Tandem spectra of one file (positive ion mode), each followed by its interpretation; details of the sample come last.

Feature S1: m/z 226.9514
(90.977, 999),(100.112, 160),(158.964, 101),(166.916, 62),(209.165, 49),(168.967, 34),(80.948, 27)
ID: Likely inorganic or metal-containing ion. RT = 37 s

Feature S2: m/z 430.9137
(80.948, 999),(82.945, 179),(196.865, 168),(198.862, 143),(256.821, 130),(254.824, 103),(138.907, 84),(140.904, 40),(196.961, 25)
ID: Likely inorganic or metal-containing ion. RT = 37 s

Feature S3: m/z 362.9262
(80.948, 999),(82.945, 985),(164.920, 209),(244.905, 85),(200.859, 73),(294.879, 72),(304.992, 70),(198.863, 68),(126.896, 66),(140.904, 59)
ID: Likely inorganic or metal-containing ion. RT = 38 s

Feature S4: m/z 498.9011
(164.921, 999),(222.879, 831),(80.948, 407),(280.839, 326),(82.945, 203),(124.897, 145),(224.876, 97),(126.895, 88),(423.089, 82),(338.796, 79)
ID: Likely inorganic or metal-containing ion. RT = 38 s

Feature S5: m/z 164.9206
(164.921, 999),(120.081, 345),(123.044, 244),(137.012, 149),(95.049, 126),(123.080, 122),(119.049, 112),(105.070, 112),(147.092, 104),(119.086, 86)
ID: Formula: undetermined. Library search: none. RT = 38 s

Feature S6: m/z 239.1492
(89.060, 999) C4H9O2+ (piece *CCOCCO),(133.086, 420) C6H13O3+ (piece *CCOCCOCCO),(115.039, 66) C5H7O3+,(221.092, 59),(84.081, 51),(165.102, 48),(221.128, 32),(151.097, 32),(166.087, 30),(221.165, 30)
ID: [M+H]+ of C10H22O6, probably pentaethylene glycol, OCCOCCOCCOCCOCCO. Likely class: Organooxygen compounds. RT = 42 s.
Structure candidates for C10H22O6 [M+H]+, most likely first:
  pentaethylene glycol, OCCOCCOCCOCCOCCO: 0.84
  other: 0.16

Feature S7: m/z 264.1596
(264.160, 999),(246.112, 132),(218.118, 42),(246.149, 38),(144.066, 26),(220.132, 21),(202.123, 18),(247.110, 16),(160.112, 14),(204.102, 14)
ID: Ion formula C15H22NO3+; adduct and structure open. RT = 42 s

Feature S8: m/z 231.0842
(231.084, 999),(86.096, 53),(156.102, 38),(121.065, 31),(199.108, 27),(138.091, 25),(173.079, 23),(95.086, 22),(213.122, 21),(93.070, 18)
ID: Fragments with one fitting formula: 138.091 C8H12NO+, 121.065 C8H9O+, 93.070 C7H9+. Formula: undetermined. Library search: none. RT = 43 s

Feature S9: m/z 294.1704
(294.171, 999) C16H24NO4+ precursor,(276.124, 89),(277.118, 34),(258.114, 31),(276.089, 30),(230.118, 29) C14H16NO2+ loss of C2H8O2,(102.055, 24) C4H8NO2+,(248.127, 23),(276.161, 22),(249.125, 19)
ID: Ion formula C16H24NO4+; adduct and structure open. This scan alone may not settle the call. RT = 43 s

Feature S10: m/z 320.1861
(320.186, 999) C18H26NO4+ precursor,(230.154, 50) C15H20NO+ loss of C3H6O3,(267.087, 36),(302.143, 35),(285.097, 34),(258.150, 27) C16H20NO2+ loss of C2H6O2,(221.080, 26) C12H13O4+ loss of C6H13N,(206.050, 26),(249.076, 25),(302.176, 23) C18H24NO3+ loss of H2O
ID: Tentative composition C18H26NO4+. This scan alone may not settle the call. RT = 43 s

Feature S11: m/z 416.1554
(381.119, 999),(381.081, 924),(363.108, 890) C18H19O8+ loss of 2 H2O + NH3,(335.113, 676) C17H19O7+ loss of CH7NO3,(335.076, 650) C16H15O8+ loss of C2H11NO2,(317.102, 632) C17H17O6+ loss of CH9NO4,(363.070, 536),(345.098, 483) C18H17O7+ loss of H9NO3,(399.093, 437),(289.107, 425) C16H17O5+
ID: Ion C18H26NO10+, likely [M+NH4]+ of C18H22O10; structure open. RT = 45 s

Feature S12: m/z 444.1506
(409.117, 999),(391.103, 881) C19H19O9+ loss of 2 H2O + NH3,(363.108, 733) C18H19O8+ loss of CH7NO3,(345.097, 651) C18H17O7+ loss of CH9NO4,(427.129, 539),(381.121, 478),(409.074, 448),(317.103, 447) C17H17O6+,(373.092, 443) C19H17O8+ loss of H9NO3,(363.070, 387)
ID: Ion C19H26NO11+, likely [M+NH4]+ of C19H22O11; structure open. RT = 45 s

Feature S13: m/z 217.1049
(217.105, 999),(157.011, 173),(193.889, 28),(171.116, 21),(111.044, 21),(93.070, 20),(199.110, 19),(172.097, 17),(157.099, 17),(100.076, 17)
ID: Fragments with one fitting formula: 172.097 C8H14NO3+, 171.116 C13H15+, 111.044 C6H7O2+, 100.076 C5H10NO+, 93.070 C7H9+. Formula: undetermined. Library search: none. RT = 45 s

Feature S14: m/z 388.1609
(353.087, 999),(335.076, 592),(307.082, 586) C15H15O7+ loss of C2H11NO2,(335.113, 478) C17H19O7+ loss of 2 H2O + NH3,(371.095, 465),(325.094, 435),(353.124, 434) C17H21O8+ loss of H2O + NH3,(289.102, 344),(307.118, 339) C16H19O6+ loss of CH7NO3,(289.071, 327) C15H13O6+ loss of C2H13NO3
ID: Ion C17H26NO9+, likely [M+NH4]+ of C17H22O9; structure open. RT = 46 s

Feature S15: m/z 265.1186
(265.120, 999) C13H17N2O4+ precursor,(247.108, 107) C13H15N2O3+ loss of H2O,(247.138, 45),(247.142, 45),(187.112, 42),(159.117, 32) C12H15+,(205.123, 31),(221.092, 28) C11H13N2O3+ loss of C2H4O,(221.128, 27) C12H17N2O2+ loss of CO2,(109.065, 27) C7H9O+
ID: Ion C13H17N2O4+, likely [M+H]+ of C13H16N2O4; structure open. RT = 48 s.
Structure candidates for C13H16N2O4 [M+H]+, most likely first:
  COc1ccc(C2=NNC(=O)CC2CO)cc1OC: 0.13
  other: 0.87

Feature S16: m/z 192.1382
(119.049, 999) C8H7O+ loss of C4H11N,(192.138, 996) C12H18NO+ precursor,(114.091, 133) C6H12NO+ loss of C6H6,(174.149, 76),(100.076, 62) C5H10NO+ loss of C7H8,(109.064, 35),(98.096, 30),(174.091, 27),(164.107, 26),(128.071, 25)
ID: Tentatively DEET, CCN(CC)C(=O)c1cccc(C)c1 or a related isomer (C12H17NO, [M+H]+). Likely class: Benzene and substituted derivatives. RT = 48 s.
Structure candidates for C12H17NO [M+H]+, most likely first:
  DEET, CCN(CC)C(=O)c1cccc(C)c1: 0.34
  N,N-diethyl-4-methylbenzamide, CCN(CC)C(=O)c1ccc(C)cc1: 0.04
  other: 0.62

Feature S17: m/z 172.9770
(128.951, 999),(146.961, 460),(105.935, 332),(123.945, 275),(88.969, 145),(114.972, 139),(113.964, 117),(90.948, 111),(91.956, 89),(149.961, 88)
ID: Likely inorganic or metal-containing ion. RT = 52 s

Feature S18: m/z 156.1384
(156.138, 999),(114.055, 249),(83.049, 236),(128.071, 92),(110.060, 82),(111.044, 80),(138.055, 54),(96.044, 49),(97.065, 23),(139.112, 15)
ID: Ion formula C9H18NO+; adduct and structure open. RT = 52 s

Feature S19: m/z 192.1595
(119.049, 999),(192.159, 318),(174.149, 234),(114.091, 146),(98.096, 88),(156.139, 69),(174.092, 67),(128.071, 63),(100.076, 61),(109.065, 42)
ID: Ion formula C9H22NO3+; adduct and structure open. This scan alone may not settle the call. RT = 54 s

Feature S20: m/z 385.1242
(367.114, 999) C16H19N2O8+ loss of H2O,(385.124, 893) C16H21N2O9+ precursor,(368.100, 880),(349.103, 634) C16H17N2O7+ loss of 2 H2O,(350.089, 560),(322.096, 358),(321.108, 324) C15H17N2O6+ loss of CH2O2 + H2O,(339.118, 294) C15H19N2O7+ loss of CH2O2,(367.077, 280),(304.083, 260) C15H14NO6+ loss of CH7NO3
ID: Ion C16H21N2O9+, likely [M+H]+ of C16H20N2O9; structure open. RT = 56 s

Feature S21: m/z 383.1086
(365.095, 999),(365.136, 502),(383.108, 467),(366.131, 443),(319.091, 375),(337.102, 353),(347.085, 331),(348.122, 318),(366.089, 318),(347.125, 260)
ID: Formula: undetermined. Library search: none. RT = 57 s

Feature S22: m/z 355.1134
(355.115, 999) C15H19N2O8+ precursor,(337.104, 935) C15H17N2O7+ loss of H2O,(337.142, 345),(319.094, 316),(309.109, 268),(291.098, 257) C14H15N2O5+ loss of CH2O2 + H2O,(338.092, 240),(338.136, 219),(292.084, 173),(275.103, 169) C14H15N2O4+ loss of CH4O4
ID: Ion C15H19N2O8+, likely [M+H]+ of C15H18N2O8; structure open. RT = 57 s

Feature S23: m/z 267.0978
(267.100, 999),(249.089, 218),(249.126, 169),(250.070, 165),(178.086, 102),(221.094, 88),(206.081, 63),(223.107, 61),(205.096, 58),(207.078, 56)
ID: Neutral losses: NH3 to 250.070, CH2O2 to 221.094, C2H4O2 to 207.078. Formula: undetermined. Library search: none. RT = 57 s

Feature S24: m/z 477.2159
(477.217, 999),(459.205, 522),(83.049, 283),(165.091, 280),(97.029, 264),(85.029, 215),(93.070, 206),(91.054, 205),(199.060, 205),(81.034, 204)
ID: Neutral losses: H2O to 459.205. Ranked ion formulas (unconfirmed): C22H39O7P2+ 0.70; C22H37O9S+ 0.13. If right, neutral C22H38O7P2, [M+H]+. Assuming C22H39O7P2+: main product ions: 459.205 C22H37O6P2+, 165.091 C10H13O2+, 97.029 C5H5O2+, 93.070 C7H9+, 91.054 C7H7+, 85.029 C4H5O2+, 83.049 C5H7O+, 81.034 C5H5O+. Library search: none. RT = 57 s

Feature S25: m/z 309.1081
(309.109, 999) C14H17N2O6+ precursor,(291.098, 221) C14H15N2O5+ loss of H2O,(291.134, 96),(265.118, 87) C13H17N2O4+ loss of CO2,(263.102, 87) C13H15N2O4+ loss of CH2O2,(247.108, 58) C13H15N2O3+ loss of CH2O3,(273.087, 49) C14H13N2O4+ loss of 2 H2O,(139.073, 39),(250.094, 38),(151.073, 37)
ID: Ion C14H17N2O6+, likely [M+H]+ of C14H16N2O6; structure open. RT = 58 s.
Structure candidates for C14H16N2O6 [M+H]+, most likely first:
  Indicaxanthin, O=C([O-])C1=CC(=CC=[N+]2CCCC2C(=O)O)CC(C(=O)O)N1: 0.10
  other: 0.90

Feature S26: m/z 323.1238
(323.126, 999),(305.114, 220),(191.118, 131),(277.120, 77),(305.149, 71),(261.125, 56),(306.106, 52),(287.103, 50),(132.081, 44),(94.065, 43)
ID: Neutral losses: H2O to 305.114, 2 H2O to 287.103, CH2O2 to 277.120. Fragments with one fitting formula: 132.081 C9H10N+, 94.065 C6H8N+. Formula: undetermined. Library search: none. RT = 58 s

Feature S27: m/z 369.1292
(369.130, 999) C16H21N2O8+ precursor,(351.120, 454) C16H19N2O7+ loss of H2O,(352.107, 260),(333.108, 243) C16H17N2O6+ loss of 2 H2O,(351.081, 168),(305.112, 149),(323.125, 144),(334.098, 94),(323.086, 84),(305.076, 81)
ID: Ion formula C16H21N2O8+; adduct and structure open. This scan alone may not settle the call. RT = 58 s

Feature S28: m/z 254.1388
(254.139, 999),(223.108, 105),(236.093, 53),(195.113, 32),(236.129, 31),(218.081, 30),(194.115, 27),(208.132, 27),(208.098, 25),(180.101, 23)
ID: Ion formula C13H20NO4+; adduct and structure open. Another ion of the same compound would help confirm this. RT = 59 s

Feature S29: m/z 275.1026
(275.103, 999) C14H15N2O4+ precursor,(232.084, 178) C12H12N2O3+•,(247.108, 138) C13H15N2O3+ loss of CO,(201.066, 82) C11H9N2O2+ loss of C3H6O2,(260.079, 64) C13H12N2O4+•,(173.071, 62) C10H9N2O+,(215.082, 43) C12H11N2O2+ loss of C2H4O2,(187.087, 33) C11H11N2O+ loss of C3H4O3,(218.081, 25) C12H12NO3+ loss of C2H3NO,(156.065, 23) C7H10NO3+
ID: Ion C14H15N2O4+, likely [M+H]+ of C14H14N2O4; structure open. RT = 60 s

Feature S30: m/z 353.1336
(353.136, 999) C16H21N2O7+ precursor,(335.124, 361) C16H19N2O6+ loss of H2O,(335.087, 231),(336.115, 157),(317.112, 110) C16H17N2O5+ loss of 2 H2O,(335.161, 106),(307.093, 95) C14H15N2O6+ loss of C2H6O,(289.118, 85) C15H17N2O4+ loss of CH2O2 + H2O,(152.071, 74) C8H10NO2+,(136.076, 72) C8H10NO+
ID: Tentative composition C16H21N2O7+. RT = 60 s

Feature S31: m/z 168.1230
(89.060, 999) C4H9O2+ (piece *CCOCCO),(151.097, 521) C6H15O4+ loss of NH3,(133.086, 126) C6H13O3+ loss of H2O + NH3,(107.070, 59) C4H11O3+ (piece *OCCOCCO),(126.055, 48),(150.091, 24)
ID: [M+NH4]+ of C6H14O4, probably Triethylene glycol, OCCOCCOCCO. Likely class: Organooxygen compounds. RT = 62 s.
Structure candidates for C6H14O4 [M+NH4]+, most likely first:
  Triethylene glycol, OCCOCCOCCO: 0.81
  other: 0.19

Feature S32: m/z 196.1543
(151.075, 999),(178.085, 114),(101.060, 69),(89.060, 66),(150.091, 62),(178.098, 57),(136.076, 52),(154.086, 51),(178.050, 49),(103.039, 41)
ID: Tentative composition C8H22NO4+. This scan alone may not settle the call. RT = 62 s

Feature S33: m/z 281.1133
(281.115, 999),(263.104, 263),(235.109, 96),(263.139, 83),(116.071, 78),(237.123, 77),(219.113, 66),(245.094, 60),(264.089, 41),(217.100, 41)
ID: Neutral losses: H2O to 263.104, CO2 to 237.123, CH2O2 to 235.109. Fragments with one fitting formula: 116.071 C5H10NO2+. Formula: undetermined. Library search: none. RT = 62 s

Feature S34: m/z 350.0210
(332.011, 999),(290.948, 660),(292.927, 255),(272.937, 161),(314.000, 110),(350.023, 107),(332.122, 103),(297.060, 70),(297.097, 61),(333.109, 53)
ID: Neutral losses: H2O to 332.011, 2 H2O to 314.000, C3H9N to 290.948. Formula: undetermined. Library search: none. RT = 63 s

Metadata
Source given for the study: environmental samples
Instrument: Q Exactive
Study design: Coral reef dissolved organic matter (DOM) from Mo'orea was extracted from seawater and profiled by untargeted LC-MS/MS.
Method: Q Exactive LC-MS/MS, PPL extract
Setting: coral reef, Mo'orea
Material: seawater DOM (PPL extract)
Title: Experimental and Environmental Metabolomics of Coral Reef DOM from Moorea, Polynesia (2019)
